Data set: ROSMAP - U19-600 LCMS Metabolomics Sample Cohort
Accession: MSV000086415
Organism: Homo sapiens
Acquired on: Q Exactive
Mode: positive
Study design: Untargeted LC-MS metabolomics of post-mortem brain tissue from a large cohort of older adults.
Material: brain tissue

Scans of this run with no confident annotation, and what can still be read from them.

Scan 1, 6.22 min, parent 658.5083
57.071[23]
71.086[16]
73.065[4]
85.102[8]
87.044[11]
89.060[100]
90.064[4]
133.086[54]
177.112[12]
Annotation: [M+NH4]+ of C33H68O11; a weak lead is C13-Alcohol-10-ethoxylate, CCCCCCCCCCCCCOCCOCCOCCOCCOCCOCCOCCOCCOCCOCCO or something close to it. Likely class: Organooxygen compounds. Confidence 0.52.
Peak assignments: 177.112 C8H17O4+; 133.086 C6H13O3+; 89.060 C4H9O2+; 87.044 C4H7O2+; 85.102 C6H13+; 73.065 C4H9O+; 71.086 C5H11+; 57.071 C4H9+
Candidates for C33H68O11 [M+NH4]+, with the chance of each: C13-Alcohol-10-ethoxylate, CCCCCCCCCCCCCOCCOCCOCCOCCOCCOCCOCCOCCOCCOCCO (38%); CC(C)CCCCCCCCCCOCCOCCOCCOCCOCCOCCOCCOCCOCCOCCO (4%); other (58%)

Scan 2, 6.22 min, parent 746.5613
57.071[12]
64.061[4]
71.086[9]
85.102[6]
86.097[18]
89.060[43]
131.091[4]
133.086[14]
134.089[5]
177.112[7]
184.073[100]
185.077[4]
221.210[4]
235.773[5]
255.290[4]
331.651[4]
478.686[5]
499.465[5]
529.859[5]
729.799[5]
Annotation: Small ions: 133.086 C6H13O3+, 89.060 C4H9O2+, 86.097 C5H12N+, 85.102 C6H13+. Possible markers: 89.060 (polyethylene glycol unit).

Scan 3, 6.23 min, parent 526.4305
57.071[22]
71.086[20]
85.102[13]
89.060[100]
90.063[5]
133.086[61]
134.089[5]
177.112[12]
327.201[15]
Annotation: [M+NH4]+ of C27H56O8; a weak lead is CCCCCCCCCCCCCOCCOCCOCCOCCOCCOCCOCCO or something close to it. Likely class: Organooxygen compounds. Confidence 0.69.
Peak assignments: 327.201 C14H31O8+; 85.102 C6H13+; 71.086 C5H11+; 57.071 C4H9+
Candidates for C27H56O8 [M+NH4]+, with the chance of each: CCCCCCCCCCCCCOCCOCCOCCOCCOCCOCCOCCO (69%); CC(C)CCCCCCCCCCOCCOCCOCCOCCOCCOCCOCCO (4%); other (27%)

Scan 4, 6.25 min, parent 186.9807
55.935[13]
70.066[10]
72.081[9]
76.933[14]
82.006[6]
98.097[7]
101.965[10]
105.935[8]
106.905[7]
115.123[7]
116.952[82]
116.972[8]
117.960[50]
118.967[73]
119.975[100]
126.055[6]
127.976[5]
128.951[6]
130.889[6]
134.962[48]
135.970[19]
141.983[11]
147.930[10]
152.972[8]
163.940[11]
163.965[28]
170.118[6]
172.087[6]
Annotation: Reads as inorganic or metal-containing ion. Confidence 0.80.

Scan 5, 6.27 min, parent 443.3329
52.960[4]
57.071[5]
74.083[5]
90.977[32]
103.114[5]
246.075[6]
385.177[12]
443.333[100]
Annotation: Tentative composition C23H48NaO6+. Another ion of the same compound would help confirm this.

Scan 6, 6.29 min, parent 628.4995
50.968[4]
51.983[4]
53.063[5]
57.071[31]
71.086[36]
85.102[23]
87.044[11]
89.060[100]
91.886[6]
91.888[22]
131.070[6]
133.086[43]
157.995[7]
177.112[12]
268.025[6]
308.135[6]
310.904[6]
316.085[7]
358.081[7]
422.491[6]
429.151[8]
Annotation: [M+NH4]+ of C32H66O10; a weak lead is CCCCCCCCCCCCCCOCCOCCOCCOCCOCCOCCOCCOCCOCCO or something close to it. Likely class: Organooxygen compounds. Confidence 0.52.
Peak assignments: 177.112 C8H17O4+; 133.086 C6H13O3+; 131.070 C6H11O3+; 89.060 C4H9O2+; 87.044 C4H7O2+; 85.102 C6H13+; 71.086 C5H11+; 57.071 C4H9+
Candidates for C32H66O10 [M+NH4]+, with the chance of each: CCCCCCCCCCCCCCOCCOCCOCCOCCOCCOCCOCCOCCOCCO (52%); CCCCCCCCCCCCOCCCCOCCOCCOCCOCCOCCOCCOCCOCCO (3%); other (45%)

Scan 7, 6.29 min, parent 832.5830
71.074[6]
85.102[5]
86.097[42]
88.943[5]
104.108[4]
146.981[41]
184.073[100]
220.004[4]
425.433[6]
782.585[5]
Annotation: Tentative composition C46H84NNaO8P+. Likely class: Glycerophospholipids. Confidence 0.81.
Peak assignments: 146.981 C2H5NaO4P+; 104.108 C5H14NO+; 86.097 C5H12N+; 85.102 C6H13+

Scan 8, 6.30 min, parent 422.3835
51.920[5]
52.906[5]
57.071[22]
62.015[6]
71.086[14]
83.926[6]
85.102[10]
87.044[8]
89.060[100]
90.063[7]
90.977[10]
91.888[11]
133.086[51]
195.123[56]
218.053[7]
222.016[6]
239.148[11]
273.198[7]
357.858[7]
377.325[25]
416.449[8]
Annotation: [M+NH4]+ of C23H48O5; a weak lead is 2-[2-[2-(2-pentadecoxyethoxy)ethoxy]ethoxy]ethanol, CCCCCCCCCCCCCCCOCCOCCOCCOCCO or something close to it. Likely class: Organooxygen compounds. Confidence 0.56.
Peak assignments: 195.123 C8H19O5+; 87.044 C4H7O2+; 85.102 C6H13+; 71.086 C5H11+; 57.071 C4H9+
Candidates for C23H48O5 [M+NH4]+, with the chance of each: 2-[2-[2-(2-pentadecoxyethoxy)ethoxy]ethoxy]ethanol, CCCCCCCCCCCCCCCOCCOCCOCCOCCO (56%); other (44%)

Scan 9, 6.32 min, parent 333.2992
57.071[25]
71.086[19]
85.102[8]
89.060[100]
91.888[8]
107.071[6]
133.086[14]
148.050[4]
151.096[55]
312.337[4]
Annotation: [M+H]+ of C19H40O4; a weak lead is 2-[2-(2-tridecoxyethoxy)ethoxy]ethanol, CCCCCCCCCCCCCOCCOCCOCCO or something close to it. Likely class: Organooxygen compounds. Confidence 0.63.
Peak assignments: 151.096 C6H15O4+; 107.071 C4H11O3+; 85.102 C6H13+; 71.086 C5H11+; 57.071 C4H9+
Candidates for C19H40O4 [M+H]+, with the chance of each: 2-[2-(2-tridecoxyethoxy)ethoxy]ethanol, CCCCCCCCCCCCCOCCOCCOCCO (63%); 2-[2-[2-(11-methyldodecoxy)ethoxy]ethoxy]ethanol, CC(C)CCCCCCCCCCOCCOCCOCCO (4%); other (33%)

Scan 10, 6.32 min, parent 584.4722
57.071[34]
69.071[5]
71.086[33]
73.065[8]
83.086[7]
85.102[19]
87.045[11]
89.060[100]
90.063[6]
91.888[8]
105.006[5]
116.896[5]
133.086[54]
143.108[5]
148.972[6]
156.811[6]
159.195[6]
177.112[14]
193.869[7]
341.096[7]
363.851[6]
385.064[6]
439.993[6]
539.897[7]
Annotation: [M+NH4]+ of C30H62O9; a weak lead is CCCCCCCCCCCCCCOCCOCCOCCOCCOCCOCCOCCOCCO or something close to it. Likely class: Organooxygen compounds. Confidence 0.58.
Peak assignments: 177.112 C8H17O4+; 133.086 C6H13O3+; 89.060 C4H9O2+; 87.045 C4H7O2+; 85.102 C6H13+; 83.086 C6H11+; 73.065 C4H9O+; 71.086 C5H11+; 69.071 C5H9+; 57.071 C4H9+
Candidates for C30H62O9 [M+NH4]+, with the chance of each: CCCCCCCCCCCCCCOCCOCCOCCOCCOCCOCCOCCOCCO (58%); other (42%)

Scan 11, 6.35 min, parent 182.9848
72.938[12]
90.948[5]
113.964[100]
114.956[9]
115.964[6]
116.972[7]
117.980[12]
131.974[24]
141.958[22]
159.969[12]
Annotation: Reads as inorganic or metal-containing ion. Confidence 0.80.

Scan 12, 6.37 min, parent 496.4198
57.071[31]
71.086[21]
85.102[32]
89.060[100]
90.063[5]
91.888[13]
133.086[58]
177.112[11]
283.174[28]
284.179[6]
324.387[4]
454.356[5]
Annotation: [M+NH4]+ of C26H54O7; a weak lead is 3,6,9,12,15,18-Hexaoxadotriacontan-1-ol, CCCCCCCCCCCCCCOCCOCCOCCOCCOCCOCCO or something close to it. Likely class: Organooxygen compounds. Confidence 0.58.
Peak assignments: 283.174 C12H27O7+; 85.102 C6H13+; 71.086 C5H11+; 57.071 C4H9+
Candidates for C26H54O7 [M+NH4]+, with the chance of each: 3,6,9,12,15,18-Hexaoxadotriacontan-1-ol, CCCCCCCCCCCCCCOCCOCCOCCOCCOCCOCCO (58%); other (42%)

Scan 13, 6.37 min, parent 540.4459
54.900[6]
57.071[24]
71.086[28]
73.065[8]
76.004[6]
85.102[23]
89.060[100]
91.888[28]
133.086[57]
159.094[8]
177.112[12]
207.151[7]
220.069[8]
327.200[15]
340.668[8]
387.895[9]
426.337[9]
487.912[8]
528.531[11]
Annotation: [M+NH4]+ of C28H58O8; a weak lead is CCCCCCCCCCCCCCOCCOCCOCCOCCOCCOCCOCCO or something close to it. Likely class: Organooxygen compounds. Confidence 0.59.
Peak assignments: 85.102 C6H13+; 73.065 C4H9O+; 71.086 C5H11+; 57.071 C4H9+
Candidates for C28H58O8 [M+NH4]+, with the chance of each: CCCCCCCCCCCCCCOCCOCCOCCOCCOCCOCCOCCO (59%); other (41%)

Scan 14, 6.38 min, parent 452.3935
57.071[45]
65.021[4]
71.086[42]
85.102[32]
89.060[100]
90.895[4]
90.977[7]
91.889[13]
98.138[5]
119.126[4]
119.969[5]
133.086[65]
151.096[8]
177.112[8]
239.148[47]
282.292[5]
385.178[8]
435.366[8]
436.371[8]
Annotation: [M+NH4]+ of C24H50O6; a weak lead is CCCCCCCCCCCCCCOCCOCCOCCOCCOCCO or something close to it. Likely class: Organooxygen compounds. Confidence 0.53.
Peak assignments: 239.148 C10H23O6+; 151.096 C6H15O4+; 85.102 C6H13+; 71.086 C5H11+; 57.071 C4H9+
Candidates for C24H50O6 [M+NH4]+, with the chance of each: CCCCCCCCCCCCCCOCCOCCOCCOCCOCCO (53%); other (47%)

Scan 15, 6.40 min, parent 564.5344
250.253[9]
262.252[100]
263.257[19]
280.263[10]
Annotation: Likely formula C36H69NO3 ([M+H]+, ion C36H70NO3+). This scan alone may not settle the call. Confidence 0.80.
Peak assignments: 280.263 C18H34NO+; 262.252 C18H32N+; 250.253 C17H32N+

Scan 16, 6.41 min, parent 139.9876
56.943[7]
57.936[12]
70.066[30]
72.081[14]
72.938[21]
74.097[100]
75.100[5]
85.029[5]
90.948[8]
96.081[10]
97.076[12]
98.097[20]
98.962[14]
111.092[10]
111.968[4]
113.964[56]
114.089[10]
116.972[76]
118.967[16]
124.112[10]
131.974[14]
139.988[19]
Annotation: Reads as inorganic or metal-containing ion. This scan alone may not settle the call. Confidence 0.78.

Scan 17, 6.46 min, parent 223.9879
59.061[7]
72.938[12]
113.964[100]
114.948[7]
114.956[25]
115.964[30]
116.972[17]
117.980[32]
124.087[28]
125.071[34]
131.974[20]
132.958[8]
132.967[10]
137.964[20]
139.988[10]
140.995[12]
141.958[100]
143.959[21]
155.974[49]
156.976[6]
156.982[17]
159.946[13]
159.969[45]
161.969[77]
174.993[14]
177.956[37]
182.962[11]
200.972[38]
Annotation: Reads as inorganic or metal-containing ion. Confidence 0.80.

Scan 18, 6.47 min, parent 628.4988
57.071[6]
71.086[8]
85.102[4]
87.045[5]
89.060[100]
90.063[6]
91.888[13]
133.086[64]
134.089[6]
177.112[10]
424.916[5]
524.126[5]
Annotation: [M+NH4]+ of C32H66O10; a weak lead is CCCCCCCCCCCCCCOCCOCCOCCOCCOCCOCCOCCOCCOCCO or something close to it. Likely class: Organooxygen compounds. Confidence 0.63.
Peak assignments: 177.112 C8H17O4+; 133.086 C6H13O3+; 89.060 C4H9O2+; 87.045 C4H7O2+; 85.102 C6H13+; 71.086 C5H11+; 57.071 C4H9+
Candidates for C32H66O10 [M+NH4]+, with the chance of each: CCCCCCCCCCCCCCOCCOCCOCCOCCOCCOCCOCCOCCOCCO (63%); other (37%)

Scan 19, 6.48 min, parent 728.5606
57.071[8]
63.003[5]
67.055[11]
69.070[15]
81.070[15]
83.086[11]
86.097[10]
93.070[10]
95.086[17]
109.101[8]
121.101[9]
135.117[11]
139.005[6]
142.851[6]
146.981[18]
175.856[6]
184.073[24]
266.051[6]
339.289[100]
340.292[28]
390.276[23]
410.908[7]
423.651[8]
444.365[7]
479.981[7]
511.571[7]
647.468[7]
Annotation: Small ions: 135.117 C10H15+, 121.101 C9H13+, 109.101 C8H13+, 95.086 C7H11+, 93.070 C7H9+, 86.097 C5H12N+, 83.086 C6H11+, 81.070 C6H9+. Candidate ion formulas, none certain: C48H74NO4+ (64% of fragment height).
